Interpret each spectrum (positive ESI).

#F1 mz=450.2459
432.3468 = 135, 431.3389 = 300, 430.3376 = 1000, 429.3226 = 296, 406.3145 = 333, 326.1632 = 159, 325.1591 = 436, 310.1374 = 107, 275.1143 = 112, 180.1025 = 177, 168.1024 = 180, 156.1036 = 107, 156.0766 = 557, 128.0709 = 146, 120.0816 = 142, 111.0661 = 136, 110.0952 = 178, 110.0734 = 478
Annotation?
By mass alone: 120.0816 C8H10N+. RT = 338 s

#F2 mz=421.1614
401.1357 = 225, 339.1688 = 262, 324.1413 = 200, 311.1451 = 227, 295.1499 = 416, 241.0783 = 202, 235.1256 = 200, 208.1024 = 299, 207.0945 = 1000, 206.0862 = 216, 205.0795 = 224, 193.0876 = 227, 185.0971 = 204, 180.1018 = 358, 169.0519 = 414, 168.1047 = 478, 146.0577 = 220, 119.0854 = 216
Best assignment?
By mass alone: 119.0854 C9H11+. RT = 348 s

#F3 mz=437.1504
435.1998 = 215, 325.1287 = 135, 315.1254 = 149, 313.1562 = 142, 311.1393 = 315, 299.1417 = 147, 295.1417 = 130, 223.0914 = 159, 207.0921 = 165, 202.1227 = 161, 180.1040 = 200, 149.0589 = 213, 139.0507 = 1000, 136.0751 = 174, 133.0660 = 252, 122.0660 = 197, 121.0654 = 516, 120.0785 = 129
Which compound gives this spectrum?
Tentative composition C22H22ClN6O2+. This ion alone may not settle the call. (p = 0.60). RT = 294 s.
Fragment ions: m/z 223.0914 C8H11N6O2+; m/z 202.1227 C13H16NO+; m/z 136.0751 C8H10NO+; m/z 121.0654 C8H9O+

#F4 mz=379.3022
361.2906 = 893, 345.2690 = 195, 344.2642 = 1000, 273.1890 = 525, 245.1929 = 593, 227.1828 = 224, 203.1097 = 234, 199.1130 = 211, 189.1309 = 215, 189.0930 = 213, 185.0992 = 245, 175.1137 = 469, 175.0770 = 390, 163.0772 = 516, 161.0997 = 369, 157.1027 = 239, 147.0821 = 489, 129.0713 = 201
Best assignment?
Precursor loses H2O to 361.2906, H2O + NH3 to 344.2642. RT = 386 s

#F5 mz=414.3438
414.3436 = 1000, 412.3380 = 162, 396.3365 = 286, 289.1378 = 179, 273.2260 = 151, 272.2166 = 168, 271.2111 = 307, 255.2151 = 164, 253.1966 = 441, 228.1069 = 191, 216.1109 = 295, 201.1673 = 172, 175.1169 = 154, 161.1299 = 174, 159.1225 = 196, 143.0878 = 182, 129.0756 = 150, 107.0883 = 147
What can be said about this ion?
By mass alone: 159.1225 C6H15N4O+. RT = 402 s

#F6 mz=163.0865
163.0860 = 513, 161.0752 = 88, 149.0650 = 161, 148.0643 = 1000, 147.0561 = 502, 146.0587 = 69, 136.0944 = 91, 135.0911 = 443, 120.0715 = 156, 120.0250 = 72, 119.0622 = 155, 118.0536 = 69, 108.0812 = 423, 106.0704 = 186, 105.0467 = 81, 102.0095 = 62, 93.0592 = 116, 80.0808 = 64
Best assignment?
C9H11N2O+; most likely C9H10N2O as [M+H]+. No structure assigned. RT = 268 s

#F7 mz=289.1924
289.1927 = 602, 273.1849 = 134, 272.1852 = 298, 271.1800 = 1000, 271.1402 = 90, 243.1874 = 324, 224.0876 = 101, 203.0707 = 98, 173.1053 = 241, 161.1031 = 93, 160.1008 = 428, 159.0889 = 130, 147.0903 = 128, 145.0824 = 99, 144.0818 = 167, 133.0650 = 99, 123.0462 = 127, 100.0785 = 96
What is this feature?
Precursor loses H2O to 271.1800, CH2O2 to 243.1874. Candidate ion formulas, none certain: C15H30O3P+, score 0.21. RT = 299 s

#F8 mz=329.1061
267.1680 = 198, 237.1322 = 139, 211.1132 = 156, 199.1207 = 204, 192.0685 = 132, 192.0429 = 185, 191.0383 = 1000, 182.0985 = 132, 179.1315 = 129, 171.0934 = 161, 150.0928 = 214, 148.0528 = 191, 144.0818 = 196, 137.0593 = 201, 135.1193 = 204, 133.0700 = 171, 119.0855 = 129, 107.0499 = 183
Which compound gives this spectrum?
By mass alone: 119.0855 C9H11+, 107.0499 C7H7O+. Candidate ion formulas, none certain: C16H17N4O2S+, score 0.47. RT = 342 s

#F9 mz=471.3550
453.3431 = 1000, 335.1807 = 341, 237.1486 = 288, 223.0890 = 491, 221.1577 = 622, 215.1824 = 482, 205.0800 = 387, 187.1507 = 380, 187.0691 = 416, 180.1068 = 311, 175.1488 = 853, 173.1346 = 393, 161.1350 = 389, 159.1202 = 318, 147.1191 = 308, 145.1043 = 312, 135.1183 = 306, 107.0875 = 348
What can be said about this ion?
Precursor loses H2O to 453.3431. RT = 359 s

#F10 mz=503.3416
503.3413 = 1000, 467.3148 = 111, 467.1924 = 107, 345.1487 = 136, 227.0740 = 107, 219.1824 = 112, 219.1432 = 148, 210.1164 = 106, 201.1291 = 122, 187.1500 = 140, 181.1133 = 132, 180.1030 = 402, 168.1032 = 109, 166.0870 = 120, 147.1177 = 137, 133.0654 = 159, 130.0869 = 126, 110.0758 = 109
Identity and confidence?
By mass alone: 147.1177 C11H15+, 130.0869 C6H12NO2+. RT = 332 s

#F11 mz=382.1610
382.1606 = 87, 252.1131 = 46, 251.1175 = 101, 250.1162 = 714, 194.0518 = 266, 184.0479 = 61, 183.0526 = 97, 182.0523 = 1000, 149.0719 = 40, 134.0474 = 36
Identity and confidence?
Candidate ion formulas, none certain: C17H24N3O7+, score 0.22. RT = 361 s

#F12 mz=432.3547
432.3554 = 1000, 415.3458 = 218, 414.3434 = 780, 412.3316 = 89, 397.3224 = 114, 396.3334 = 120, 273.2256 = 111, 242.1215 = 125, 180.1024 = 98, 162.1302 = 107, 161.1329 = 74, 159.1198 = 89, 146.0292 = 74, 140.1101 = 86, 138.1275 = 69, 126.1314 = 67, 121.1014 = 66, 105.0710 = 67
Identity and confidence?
Precursor loses H2O to 414.3434, 2 H2O to 396.3334. By mass alone: 161.1329 C12H17+, 138.1275 C9H16N+, 121.1014 C9H13+. Candidate ion formulas, none certain: C26H46N3O2+, score 0.26. RT = 361 s

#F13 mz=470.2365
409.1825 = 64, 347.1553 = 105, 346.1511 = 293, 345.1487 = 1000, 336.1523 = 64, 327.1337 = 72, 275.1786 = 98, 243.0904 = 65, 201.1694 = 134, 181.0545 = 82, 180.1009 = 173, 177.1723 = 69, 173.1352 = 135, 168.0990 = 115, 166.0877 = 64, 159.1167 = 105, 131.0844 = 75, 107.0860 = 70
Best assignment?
By mass alone: 159.1167 C12H15+, 107.0860 C8H11+. RT = 341 s

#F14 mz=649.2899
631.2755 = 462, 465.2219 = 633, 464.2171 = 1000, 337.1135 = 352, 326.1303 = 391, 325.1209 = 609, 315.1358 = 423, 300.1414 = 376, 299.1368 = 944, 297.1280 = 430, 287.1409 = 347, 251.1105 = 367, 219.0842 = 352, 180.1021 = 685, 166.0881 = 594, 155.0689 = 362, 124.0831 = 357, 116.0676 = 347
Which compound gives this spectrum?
Precursor loses H2O to 631.2755. RT = 290 s

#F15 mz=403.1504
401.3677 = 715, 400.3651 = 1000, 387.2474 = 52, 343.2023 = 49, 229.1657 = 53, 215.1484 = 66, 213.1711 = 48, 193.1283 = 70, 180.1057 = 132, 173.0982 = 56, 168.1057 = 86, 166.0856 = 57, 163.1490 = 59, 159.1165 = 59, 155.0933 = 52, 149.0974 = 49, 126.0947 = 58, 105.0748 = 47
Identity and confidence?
By mass alone: 163.1490 C12H19+, 159.1165 C12H15+. RT = 390 s

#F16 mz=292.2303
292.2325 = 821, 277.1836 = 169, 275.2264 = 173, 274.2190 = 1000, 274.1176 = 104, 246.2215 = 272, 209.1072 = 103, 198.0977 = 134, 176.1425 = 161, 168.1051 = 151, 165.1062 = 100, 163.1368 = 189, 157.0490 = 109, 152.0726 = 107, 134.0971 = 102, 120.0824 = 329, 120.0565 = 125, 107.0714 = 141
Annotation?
Precursor loses H2O to 274.2190. RT = 327 s

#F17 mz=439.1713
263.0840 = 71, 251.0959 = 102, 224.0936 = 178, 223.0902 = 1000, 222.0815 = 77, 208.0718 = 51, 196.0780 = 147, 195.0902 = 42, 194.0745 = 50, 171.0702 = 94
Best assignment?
Candidate ion formulas, none certain: C21H31N2O4S2+, score 0.10. RT = 340 s

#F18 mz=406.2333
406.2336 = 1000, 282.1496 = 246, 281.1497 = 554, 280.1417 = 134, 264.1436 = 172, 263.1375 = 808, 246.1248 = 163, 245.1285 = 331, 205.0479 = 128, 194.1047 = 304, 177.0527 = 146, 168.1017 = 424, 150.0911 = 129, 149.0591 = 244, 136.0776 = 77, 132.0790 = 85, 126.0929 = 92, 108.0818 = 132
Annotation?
By mass alone: 108.0818 C7H10N+. Candidate ion formulas, none certain: C21H32N3O5+, score 0.48. RT = 255 s

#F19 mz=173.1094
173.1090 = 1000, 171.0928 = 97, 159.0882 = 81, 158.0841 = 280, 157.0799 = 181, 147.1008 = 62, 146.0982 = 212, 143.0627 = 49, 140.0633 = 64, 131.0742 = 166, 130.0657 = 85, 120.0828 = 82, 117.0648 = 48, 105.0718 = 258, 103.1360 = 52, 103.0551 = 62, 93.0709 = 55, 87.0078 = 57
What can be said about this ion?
Precursor loses HCN to 146.0982. By mass alone: 130.0657 C9H8N+, 103.0551 C8H7+, 93.0709 C7H9+. RT = 340 s

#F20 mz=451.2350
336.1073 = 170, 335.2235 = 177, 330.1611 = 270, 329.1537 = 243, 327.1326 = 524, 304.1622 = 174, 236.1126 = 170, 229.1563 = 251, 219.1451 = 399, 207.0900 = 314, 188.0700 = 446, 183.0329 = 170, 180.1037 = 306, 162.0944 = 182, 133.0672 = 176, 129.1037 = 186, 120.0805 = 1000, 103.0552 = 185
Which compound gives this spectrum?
By mass alone: 120.0805 C8H10N+, 103.0552 C8H7+. RT = 283 s

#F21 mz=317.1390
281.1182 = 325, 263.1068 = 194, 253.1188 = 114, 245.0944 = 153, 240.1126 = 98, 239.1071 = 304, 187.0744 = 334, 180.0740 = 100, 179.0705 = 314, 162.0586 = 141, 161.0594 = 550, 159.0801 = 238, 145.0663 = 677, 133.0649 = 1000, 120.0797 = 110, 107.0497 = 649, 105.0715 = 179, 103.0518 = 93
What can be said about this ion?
Precursor loses 2 H2O to 281.1182, 3 H2O to 263.1068. By mass alone: 107.0497 C7H7O+. RT = 270 s

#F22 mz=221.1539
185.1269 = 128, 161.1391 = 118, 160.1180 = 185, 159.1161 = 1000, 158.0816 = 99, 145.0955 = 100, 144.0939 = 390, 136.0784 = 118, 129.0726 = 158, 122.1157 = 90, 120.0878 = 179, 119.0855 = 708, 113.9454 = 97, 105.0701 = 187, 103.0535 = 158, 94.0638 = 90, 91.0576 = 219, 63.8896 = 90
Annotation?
C14H21O2+; most likely C14H20O2 as [M+H]+. No structure assigned. (p = 0.80). RT = 236 s.
Fragment ions: m/z 159.1161 C12H15+ (C2H6O2 lost); m/z 119.0855 C9H11+; m/z 105.0701 C8H9+; m/z 103.0535 C8H7+

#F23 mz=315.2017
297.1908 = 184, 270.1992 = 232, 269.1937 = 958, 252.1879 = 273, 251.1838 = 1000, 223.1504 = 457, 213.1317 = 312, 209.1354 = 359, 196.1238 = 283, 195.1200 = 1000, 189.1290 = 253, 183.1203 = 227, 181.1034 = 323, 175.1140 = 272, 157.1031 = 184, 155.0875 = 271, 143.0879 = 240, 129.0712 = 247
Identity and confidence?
Precursor loses H2O to 297.1908, CH2O2 + H2O to 251.1838. RT = 394 s

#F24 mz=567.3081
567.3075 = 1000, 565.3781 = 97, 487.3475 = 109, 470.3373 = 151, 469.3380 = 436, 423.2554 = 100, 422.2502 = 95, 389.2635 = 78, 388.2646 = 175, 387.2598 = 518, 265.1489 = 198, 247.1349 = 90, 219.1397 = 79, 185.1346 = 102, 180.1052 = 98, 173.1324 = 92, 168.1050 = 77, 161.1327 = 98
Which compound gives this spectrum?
By mass alone: 173.1324 C13H17+, 161.1327 C12H17+. RT = 341 s

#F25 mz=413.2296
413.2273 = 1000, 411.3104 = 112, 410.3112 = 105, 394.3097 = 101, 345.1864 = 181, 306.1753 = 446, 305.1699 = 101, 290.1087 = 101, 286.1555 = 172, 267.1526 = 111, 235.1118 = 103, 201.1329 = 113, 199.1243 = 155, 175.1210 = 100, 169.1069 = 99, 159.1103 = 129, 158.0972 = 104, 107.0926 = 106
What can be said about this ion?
By mass alone: 158.0972 C11H12N+. RT = 370 s

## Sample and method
The study covers: Homo sapiens, Rattus norvegicus
Acquired on: maXis
Preparation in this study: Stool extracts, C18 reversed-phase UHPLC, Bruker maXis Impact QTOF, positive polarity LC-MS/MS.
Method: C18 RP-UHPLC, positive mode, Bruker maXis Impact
Material: stool
Study: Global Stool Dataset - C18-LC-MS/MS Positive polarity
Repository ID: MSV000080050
